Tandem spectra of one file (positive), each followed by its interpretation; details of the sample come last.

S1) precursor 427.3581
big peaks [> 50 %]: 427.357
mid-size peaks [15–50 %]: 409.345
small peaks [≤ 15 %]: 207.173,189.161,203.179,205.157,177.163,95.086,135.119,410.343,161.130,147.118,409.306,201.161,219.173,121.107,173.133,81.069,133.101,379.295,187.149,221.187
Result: Best ion formula, uncertain: C29H47O2+. A better scan would help confirm this. RT = 526 s

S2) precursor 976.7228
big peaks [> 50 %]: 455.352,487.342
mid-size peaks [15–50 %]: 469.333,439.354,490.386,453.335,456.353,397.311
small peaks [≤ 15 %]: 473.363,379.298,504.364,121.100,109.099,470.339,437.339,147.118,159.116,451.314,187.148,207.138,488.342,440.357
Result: Formula: undetermined. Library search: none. RT = 511 s

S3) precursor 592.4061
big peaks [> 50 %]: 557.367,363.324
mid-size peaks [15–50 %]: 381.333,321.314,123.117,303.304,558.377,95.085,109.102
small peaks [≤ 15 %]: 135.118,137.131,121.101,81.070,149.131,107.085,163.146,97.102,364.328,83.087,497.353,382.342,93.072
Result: Low-mass fragments fit 109.102 C8H13+, 97.102 C7H13+, 81.070 C6H9+. Formula: undetermined. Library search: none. RT = 514 s

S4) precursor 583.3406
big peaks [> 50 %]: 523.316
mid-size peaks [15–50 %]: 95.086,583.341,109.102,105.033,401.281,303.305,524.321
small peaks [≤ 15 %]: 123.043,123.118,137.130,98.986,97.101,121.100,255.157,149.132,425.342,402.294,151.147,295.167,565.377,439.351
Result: Low-mass fragments fit 109.102 C8H13+, 97.101 C7H13+, 95.086 C7H11+. Formula: undetermined. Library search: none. RT = 507 s

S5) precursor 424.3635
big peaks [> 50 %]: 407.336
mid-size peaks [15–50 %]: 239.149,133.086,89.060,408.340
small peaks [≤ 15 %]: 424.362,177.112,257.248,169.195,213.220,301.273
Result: Losses from the precursor: NH3 to 407.336. Likely Laureth-5, CCCCCCCCCCCCOCCOCCOCCOCCOCCO or a close isomer (C22H46O6, [M+NH4]+). Class: Organooxygen compounds. RT = 515 s.
Possible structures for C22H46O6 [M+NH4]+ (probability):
- Laureth-5, CCCCCCCCCCCCOCCOCCOCCOCCOCCO: 0.38
- something else: 0.62

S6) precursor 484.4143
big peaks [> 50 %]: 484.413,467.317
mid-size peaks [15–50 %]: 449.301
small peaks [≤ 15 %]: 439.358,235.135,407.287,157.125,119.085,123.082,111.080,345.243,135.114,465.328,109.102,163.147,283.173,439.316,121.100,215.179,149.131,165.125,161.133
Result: Losses from the precursor: C2H7N to 439.358. Low-mass fragments fit 123.082 C8H11O+, 109.102 C8H13+. Formula: undetermined. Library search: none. RT = 517 s

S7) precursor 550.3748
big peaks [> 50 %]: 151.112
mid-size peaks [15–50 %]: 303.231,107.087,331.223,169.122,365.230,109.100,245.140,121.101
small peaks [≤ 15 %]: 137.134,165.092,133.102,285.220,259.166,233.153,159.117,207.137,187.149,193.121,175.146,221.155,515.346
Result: Low-mass fragments fit 107.087 C8H11+. Formula: undetermined. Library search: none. RT = 499 s

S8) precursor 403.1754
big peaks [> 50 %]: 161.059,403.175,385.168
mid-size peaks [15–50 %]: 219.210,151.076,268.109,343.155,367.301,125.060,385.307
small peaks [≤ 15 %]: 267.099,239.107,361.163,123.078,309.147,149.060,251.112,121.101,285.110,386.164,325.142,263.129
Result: Losses from the precursor: C2H4O2 to 343.155. Likely formula C22H26O7 ([M+H]+, ion C22H27O7+). RT = 507 s

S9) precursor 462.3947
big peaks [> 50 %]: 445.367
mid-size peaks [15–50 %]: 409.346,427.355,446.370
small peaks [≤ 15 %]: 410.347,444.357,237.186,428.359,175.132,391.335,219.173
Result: Ranked ion formulas (unconfirmed): C29H52NO3+ 0.87. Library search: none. RT = 500 s

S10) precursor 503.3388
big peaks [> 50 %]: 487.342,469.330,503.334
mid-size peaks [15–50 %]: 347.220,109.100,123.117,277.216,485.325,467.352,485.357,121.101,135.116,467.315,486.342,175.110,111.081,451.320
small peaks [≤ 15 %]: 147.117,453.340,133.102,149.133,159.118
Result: Formula: undetermined. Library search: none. RT = 522 s

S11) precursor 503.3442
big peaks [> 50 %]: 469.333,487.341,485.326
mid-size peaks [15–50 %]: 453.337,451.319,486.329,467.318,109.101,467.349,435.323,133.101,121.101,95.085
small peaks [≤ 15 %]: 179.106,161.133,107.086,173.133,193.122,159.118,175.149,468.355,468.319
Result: Low-mass fragments fit 173.133 C13H17+, 109.101 C8H13+, 107.086 C8H11+. Formula: undetermined. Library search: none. RT = 506 s

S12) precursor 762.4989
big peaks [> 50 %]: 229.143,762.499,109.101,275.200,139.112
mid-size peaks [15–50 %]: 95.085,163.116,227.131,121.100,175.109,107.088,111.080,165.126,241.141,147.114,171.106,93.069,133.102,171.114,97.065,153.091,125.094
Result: Low-mass fragments fit 95.085 C7H11+. Formula: undetermined. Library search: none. RT = 513 s

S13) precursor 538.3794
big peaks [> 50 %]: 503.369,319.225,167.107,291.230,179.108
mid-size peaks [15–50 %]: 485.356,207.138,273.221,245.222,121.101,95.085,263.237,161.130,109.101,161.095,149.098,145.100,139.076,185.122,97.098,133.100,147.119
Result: Low-mass fragments fit 149.098 C10H13O+, 109.101 C8H13+, 95.085 C7H11+. Formula: undetermined. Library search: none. RT = 499 s

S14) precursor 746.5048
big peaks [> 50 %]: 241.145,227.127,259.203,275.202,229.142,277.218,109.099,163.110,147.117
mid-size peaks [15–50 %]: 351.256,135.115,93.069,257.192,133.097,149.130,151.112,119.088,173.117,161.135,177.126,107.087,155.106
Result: Low-mass fragments fit 107.087 C8H11+. Formula: undetermined. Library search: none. RT = 516 s

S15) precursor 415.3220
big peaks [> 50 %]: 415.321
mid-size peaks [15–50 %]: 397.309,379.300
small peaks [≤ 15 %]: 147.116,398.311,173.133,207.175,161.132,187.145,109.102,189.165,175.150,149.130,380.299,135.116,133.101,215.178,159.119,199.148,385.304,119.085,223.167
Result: Losses from the precursor: 2 H2O to 379.300. Ion formula C27H43O3+; adduct and structure open. A better scan would help confirm this. RT = 518 s

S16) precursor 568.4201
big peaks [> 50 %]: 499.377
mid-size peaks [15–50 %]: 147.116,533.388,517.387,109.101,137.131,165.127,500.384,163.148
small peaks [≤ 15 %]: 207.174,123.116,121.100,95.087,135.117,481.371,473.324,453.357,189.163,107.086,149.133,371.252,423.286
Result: Low-mass fragments fit 109.101 C8H13+, 107.086 C8H11+. Formula: undetermined. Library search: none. RT = 513 s

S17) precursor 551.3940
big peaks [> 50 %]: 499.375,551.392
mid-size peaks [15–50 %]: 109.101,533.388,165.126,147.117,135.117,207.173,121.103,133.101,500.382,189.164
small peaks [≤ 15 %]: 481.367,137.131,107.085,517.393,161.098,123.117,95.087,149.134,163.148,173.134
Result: Low-mass fragments fit 173.134 C13H17+, 109.101 C8H13+, 107.085 C8H11+. Formula: undetermined. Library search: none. RT = 514 s

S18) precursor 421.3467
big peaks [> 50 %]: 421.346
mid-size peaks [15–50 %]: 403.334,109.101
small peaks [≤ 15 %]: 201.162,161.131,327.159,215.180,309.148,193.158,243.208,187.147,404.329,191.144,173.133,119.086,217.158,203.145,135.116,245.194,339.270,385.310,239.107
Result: Best ion formula, uncertain: C30H45O+. RT = 523 s

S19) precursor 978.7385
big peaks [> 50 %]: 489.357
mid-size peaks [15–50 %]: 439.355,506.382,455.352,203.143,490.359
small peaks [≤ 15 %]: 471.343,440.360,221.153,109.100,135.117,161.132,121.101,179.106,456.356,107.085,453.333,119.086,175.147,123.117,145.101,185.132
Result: Low-mass fragments fit 119.086 C9H11+. Formula: undetermined. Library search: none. RT = 505 s

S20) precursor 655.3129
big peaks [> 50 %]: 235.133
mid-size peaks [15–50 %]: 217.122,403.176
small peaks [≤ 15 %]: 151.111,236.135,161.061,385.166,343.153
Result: Best ion formula, uncertain: C36H47O11+. This ion alone may not settle the call. RT = 526 s

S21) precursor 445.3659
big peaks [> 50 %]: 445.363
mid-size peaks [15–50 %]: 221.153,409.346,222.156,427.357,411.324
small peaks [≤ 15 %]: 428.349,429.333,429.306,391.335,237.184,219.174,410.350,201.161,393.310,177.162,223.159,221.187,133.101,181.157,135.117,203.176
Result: Losses from the precursor: H2O to 427.357, 2 H2O to 409.346, 3 H2O to 391.335. Formula: undetermined. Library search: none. RT = 500 s

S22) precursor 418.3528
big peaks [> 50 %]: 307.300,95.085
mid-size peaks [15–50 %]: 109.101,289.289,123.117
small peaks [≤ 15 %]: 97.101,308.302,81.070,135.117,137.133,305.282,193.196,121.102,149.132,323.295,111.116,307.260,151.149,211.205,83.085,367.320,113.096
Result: Low-mass fragments fit 137.133 C10H17+, 109.101 C8H13+, 97.101 C7H13+, 95.085 C7H11+, 81.070 C6H9+. Ranked ion formulas (unconfirmed): C23H48NO5+ 0.76. The first would be C23H44O5 as [M+NH4]+. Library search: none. RT = 515 s

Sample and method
Source given for the study: eudicotyledons
Mass spectrometer: Maxis II q-TOF
Study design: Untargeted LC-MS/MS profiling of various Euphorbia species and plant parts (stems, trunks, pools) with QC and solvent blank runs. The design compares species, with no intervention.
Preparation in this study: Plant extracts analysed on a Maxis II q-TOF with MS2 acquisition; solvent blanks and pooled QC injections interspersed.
Data set: Various plant parts
Keywords: Euphorbia, LC-MS
